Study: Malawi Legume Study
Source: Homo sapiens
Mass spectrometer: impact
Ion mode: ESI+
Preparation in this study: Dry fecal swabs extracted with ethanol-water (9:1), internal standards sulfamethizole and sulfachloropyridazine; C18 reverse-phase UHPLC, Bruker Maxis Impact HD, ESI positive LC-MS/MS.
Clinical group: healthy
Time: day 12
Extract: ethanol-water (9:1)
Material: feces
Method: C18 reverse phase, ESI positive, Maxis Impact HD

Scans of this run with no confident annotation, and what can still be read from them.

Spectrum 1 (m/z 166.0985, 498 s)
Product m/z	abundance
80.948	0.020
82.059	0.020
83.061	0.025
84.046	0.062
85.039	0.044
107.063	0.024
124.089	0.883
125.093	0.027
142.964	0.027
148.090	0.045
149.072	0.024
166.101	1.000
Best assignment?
Neutral losses: C2H2O to 124.089. Candidate ion formulas, none certain: C8H12N3O+ (score 0.77, explains 56%). Top candidate: [M+H]+ of C8H11N3O. Under C8H12N3O+: main product ions: 85.039 C3H5N2O+, 84.046 C4H6NO+.

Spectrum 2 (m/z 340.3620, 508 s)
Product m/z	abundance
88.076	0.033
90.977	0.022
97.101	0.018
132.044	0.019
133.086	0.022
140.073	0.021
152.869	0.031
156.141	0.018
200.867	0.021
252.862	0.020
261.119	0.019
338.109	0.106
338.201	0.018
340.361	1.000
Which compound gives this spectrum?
Low-mass fragments fit 97.101 C7H13+, 88.076 C4H10NO+.

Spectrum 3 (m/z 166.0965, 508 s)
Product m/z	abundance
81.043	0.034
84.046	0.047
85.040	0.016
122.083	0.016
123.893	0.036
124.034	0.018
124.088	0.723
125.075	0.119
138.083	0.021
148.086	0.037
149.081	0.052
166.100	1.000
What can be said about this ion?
Candidate ion formulas, none certain: C8H12N3O+ (score 0.24, explains 47%).

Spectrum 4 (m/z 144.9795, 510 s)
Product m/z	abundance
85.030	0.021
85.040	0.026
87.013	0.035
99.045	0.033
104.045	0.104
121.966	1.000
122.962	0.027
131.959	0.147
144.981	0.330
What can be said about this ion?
Likely inorganic or metal-containing ion. Confidence 0.80.

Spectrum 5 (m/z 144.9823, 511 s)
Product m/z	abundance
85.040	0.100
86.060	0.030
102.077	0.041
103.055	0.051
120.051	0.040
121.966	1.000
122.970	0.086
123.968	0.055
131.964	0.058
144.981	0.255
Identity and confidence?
Likely inorganic or metal-containing ion. Confidence 0.80.

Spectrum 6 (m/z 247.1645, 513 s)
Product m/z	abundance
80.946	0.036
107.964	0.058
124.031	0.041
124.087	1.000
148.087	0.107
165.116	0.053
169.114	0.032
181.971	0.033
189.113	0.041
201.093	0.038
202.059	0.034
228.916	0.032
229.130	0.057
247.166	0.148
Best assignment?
Best ion formula, uncertain: C11H23N2O4+. Confidence 0.72.
Annotated peaks: m/z 247.166 C11H23N2O4+ (precursor); m/z 189.113 C9H17O4+ (C2H6N2 lost)

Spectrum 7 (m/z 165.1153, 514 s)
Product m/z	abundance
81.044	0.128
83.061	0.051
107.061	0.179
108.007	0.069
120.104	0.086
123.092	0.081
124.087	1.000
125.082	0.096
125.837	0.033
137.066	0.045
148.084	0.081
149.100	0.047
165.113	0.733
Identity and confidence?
Low-mass fragments fit 123.092 C7H11N2+, 83.061 C4H7N2+.

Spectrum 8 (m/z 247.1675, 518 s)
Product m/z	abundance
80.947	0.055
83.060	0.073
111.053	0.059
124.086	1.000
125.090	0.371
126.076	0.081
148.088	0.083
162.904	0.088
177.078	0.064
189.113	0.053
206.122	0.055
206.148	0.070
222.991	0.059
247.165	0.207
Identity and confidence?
Best ion formula, uncertain: C12H19N6+. A better scan would help confirm this. Confidence 0.90.
Annotated peaks: m/z 247.165 C12H19N6+ (precursor); m/z 189.113 C10H13N4+ (C2H6N2 lost); m/z 148.088 C8H10N3+ (C4H9N3 lost); m/z 124.086 C6H10N3+ (C6H9N3 lost); m/z 83.060 C4H7N2+ (C8H12N4 lost)

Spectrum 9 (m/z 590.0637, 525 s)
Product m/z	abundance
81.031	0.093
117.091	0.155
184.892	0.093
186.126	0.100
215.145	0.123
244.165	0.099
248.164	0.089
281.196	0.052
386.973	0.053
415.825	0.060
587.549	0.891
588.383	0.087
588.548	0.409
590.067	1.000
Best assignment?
Likely inorganic or metal-containing ion. Confidence 0.80.

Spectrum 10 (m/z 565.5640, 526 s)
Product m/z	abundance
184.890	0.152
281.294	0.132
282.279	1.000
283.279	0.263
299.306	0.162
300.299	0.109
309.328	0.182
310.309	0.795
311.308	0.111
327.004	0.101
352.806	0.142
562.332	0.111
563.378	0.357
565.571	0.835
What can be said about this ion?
Best ion formula, uncertain: C36H73N2O2+. A better scan would help confirm this. Confidence 0.80.
Annotated peaks: m/z 565.571 C36H73N2O2+ (precursor); m/z 311.308 C19H39N2O+; m/z 310.309 C20H40NO+; m/z 309.328 C20H41N2+; m/z 299.306 C18H39N2O+; m/z 282.279 C18H36NO+; m/z 281.294 C18H37N2+
Structure candidates for C36H72N2O2 [M+H]+, most likely first: N-[2-(hexadecanoylamino)ethyl]octadecanamide, CCCCCCCCCCCCCCCCCC(=O)NCCNC(=O)CCCCCCCCCCCCCCC 0.22; N-[4-(hexadecanoylamino)butyl]hexadecanamide, CCCCCCCCCCCCCCCC(=O)NCCCCNC(=O)CCCCCCCCCCCCCCC 0.07; other 0.71

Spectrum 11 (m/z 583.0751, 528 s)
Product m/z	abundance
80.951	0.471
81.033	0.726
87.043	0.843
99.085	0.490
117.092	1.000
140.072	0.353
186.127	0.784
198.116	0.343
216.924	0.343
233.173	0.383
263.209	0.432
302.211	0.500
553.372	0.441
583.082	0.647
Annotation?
Likely inorganic or metal-containing ion. A better scan would help confirm this. Confidence 0.74.

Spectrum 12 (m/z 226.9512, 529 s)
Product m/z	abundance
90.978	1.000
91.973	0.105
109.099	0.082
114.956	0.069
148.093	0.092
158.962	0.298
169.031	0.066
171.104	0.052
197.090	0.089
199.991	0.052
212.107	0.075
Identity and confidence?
Probably not a sample metabolite as such: salt cluster ion, C3HO4F3Na3+. A better scan would help confirm this. Confidence 0.95.

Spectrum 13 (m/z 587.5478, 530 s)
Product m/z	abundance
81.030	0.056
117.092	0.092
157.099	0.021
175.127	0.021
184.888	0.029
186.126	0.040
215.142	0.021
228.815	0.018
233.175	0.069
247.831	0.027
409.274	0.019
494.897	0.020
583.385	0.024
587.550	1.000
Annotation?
Best ion formula, uncertain: C36H72N2NaO2+. This ion alone may not settle the call. Confidence 0.73.
Annotated peaks: m/z 587.550 C36H72N2NaO2+ (precursor); m/z 117.092 C6H13O2+; m/z 81.030 C3H6NaO+

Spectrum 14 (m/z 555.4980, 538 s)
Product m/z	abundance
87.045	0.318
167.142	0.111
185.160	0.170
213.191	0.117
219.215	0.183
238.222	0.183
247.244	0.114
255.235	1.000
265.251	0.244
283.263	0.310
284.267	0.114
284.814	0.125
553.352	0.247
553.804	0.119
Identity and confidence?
Best ion formula, uncertain: C34H67O5+. Some main peaks are unassigned, so the spectrum may be mixed.

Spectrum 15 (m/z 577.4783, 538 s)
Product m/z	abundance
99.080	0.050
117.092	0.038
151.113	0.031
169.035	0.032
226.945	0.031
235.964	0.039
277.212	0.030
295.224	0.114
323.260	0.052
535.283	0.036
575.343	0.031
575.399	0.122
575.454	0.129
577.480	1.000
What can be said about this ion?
Best ion formula, uncertain: C34H66NaO5+. A better scan would help confirm this.

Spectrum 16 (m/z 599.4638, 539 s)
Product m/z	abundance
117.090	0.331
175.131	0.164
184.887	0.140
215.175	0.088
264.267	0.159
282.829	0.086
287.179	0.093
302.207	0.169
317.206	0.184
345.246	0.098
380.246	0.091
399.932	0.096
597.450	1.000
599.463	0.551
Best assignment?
Best ion formula, uncertain: C38H63O5+. A better scan would help confirm this.

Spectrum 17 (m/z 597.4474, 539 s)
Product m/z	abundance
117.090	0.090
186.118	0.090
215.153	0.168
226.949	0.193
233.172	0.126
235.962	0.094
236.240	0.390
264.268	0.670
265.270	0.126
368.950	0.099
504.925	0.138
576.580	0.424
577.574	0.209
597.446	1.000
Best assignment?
Best ion formula, uncertain: C36H62NaO5+. This ion alone may not settle the call. Some main peaks are unassigned, so the spectrum may be mixed.

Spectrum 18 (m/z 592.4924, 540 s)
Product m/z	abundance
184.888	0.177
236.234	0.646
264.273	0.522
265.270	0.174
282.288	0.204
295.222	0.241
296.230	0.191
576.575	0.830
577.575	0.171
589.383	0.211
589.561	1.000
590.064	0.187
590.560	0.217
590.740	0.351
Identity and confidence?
Best ion formula, uncertain: C36H66NO5+. A better scan would help confirm this. Some main peaks are unassigned, so the spectrum may be mixed.

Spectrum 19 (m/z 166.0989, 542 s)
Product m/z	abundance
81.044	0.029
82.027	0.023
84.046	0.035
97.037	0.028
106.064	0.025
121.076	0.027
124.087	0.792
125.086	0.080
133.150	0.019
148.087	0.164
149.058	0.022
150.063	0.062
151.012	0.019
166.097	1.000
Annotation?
Ion C8H12N3O+, likely [M+H]+ of C8H11N3O; structure open. Confidence 0.82.
Annotated peaks: m/z 166.097 C8H12N3O+ (precursor); m/z 148.087 C8H10N3+ (H2O lost); m/z 124.087 C6H10N3+ (C2H2O lost)
Structure candidates for C8H11N3O [M+H]+, most likely first: N-(2,4-diaminophenyl)acetamide, CC(=O)Nc1ccc(N)cc1N 0.06; CC(=O)Nc1ccc(C)c(N)n1 (in silico) 0.05; CC(=O)Nc1nc(N)ccc1C (in silico) 0.04; CC(=O)Nc1cc(C)cc(N)n1 (in silico) 0.04; other 0.81

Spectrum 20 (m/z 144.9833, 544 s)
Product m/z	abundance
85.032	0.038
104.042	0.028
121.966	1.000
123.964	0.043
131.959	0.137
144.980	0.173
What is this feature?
Best ion formula, uncertain: C5H2N2NaS+. A better scan would help confirm this. Some main peaks are unassigned, so the spectrum may be mixed.

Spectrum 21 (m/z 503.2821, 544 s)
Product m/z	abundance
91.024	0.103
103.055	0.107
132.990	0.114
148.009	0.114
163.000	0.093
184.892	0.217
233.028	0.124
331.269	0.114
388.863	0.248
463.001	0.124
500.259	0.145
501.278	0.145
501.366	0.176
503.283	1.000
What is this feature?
Low-mass fragments fit 103.055 C8H7+.

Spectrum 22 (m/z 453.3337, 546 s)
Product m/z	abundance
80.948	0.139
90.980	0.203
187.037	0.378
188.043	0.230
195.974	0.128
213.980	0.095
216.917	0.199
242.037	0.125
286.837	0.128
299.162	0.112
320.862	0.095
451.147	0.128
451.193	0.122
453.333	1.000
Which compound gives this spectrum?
Best ion formula, uncertain: C30H45O3+. A better scan would help confirm this.

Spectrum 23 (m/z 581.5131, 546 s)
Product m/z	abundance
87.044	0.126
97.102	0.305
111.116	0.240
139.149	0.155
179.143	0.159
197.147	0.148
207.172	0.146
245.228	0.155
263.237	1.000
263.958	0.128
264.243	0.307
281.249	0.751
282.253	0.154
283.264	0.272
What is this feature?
[M+H]+ of C36H68O5; a weak lead is 10-[(E)-17-carboxyheptadec-6-en-9-yl]oxyoctadecanoic acid, CCCCCC=CCC(CCCCCCCCC(=O)O)OC(CCCCCCCC)CCCCCCCCC(=O)O or something close to it. Confidence 0.51.
Annotated peaks: m/z 283.264 C18H35O2+; m/z 281.249 C18H33O2+; m/z 263.237 C18H31O+; m/z 245.228 C18H29+; m/z 179.143 C12H19O+; m/z 139.149 C10H19+; m/z 111.116 C8H15+; m/z 97.102 C7H13+; m/z 87.044 C4H7O2+
Structure candidates for C36H68O5 [M+H]+, most likely first: 12-[(Z,12R)-12-hydroxyoctadec-9-enoyl]oxyoctadecanoic acid, CCCCCCC(O)CC=CCCCCCCCC(=O)OC(CCCCCC)CCCCCCCCCCC(=O)O 0.19; [(Z,12R)-12-hydroxyoctadec-9-enoyl] 12-hydroxyoctadecanoate, CCCCCCC(O)CC=CCCCCCCCC(=O)OC(=O)CCCCCCCCCCC(O)CCCCCC 0.06; 10-[(E)-17-carboxyheptadec-6-en-9-yl]oxyoctadecanoic acid, CCCCCC=CCC(CCCCCCCCC(=O)O)OC(CCCCCCCC)CCCCCCCCC(=O)O 0.04; other 0.71

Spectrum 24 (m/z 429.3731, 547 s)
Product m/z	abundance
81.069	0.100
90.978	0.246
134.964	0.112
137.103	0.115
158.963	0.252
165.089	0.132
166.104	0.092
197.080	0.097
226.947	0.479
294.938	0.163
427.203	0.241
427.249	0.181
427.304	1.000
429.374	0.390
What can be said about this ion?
The ion is C29H49O2+. A better scan would help confirm this. Some main peaks are unassigned, so the spectrum may be mixed.

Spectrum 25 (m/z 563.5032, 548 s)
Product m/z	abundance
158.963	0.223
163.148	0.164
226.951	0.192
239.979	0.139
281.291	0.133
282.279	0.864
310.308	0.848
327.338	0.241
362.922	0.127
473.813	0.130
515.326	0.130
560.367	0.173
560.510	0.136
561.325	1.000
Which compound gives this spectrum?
The ion is C36H67O4+. A better scan would help confirm this. Some main peaks are unassigned, so the spectrum may be mixed.

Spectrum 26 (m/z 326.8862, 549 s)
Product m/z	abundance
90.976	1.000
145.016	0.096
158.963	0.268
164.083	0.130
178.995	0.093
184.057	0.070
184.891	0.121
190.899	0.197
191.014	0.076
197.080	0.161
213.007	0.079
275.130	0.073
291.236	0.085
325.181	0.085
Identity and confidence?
Likely inorganic or metal-containing ion. A better scan would help confirm this. Confidence 0.69.

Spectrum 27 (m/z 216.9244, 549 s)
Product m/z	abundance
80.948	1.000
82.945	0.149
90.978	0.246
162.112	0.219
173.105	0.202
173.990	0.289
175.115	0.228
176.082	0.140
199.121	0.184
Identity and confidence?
Likely inorganic or metal-containing ion. Confidence 0.80.

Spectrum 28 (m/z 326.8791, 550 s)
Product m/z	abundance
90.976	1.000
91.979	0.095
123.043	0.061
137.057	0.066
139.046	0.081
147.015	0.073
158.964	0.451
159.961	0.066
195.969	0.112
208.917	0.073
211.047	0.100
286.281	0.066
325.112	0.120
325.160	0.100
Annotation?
Probably not a sample metabolite as such: salt cluster ion, C2H4O4Cl2F3Na3K+. A better scan would help confirm this. Confidence 0.92.

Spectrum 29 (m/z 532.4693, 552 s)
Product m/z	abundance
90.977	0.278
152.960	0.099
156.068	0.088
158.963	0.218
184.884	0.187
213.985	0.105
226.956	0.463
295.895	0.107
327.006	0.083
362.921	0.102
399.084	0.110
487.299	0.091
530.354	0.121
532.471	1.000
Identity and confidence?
The ion is C32H63NNaO3+. This ion alone may not settle the call.
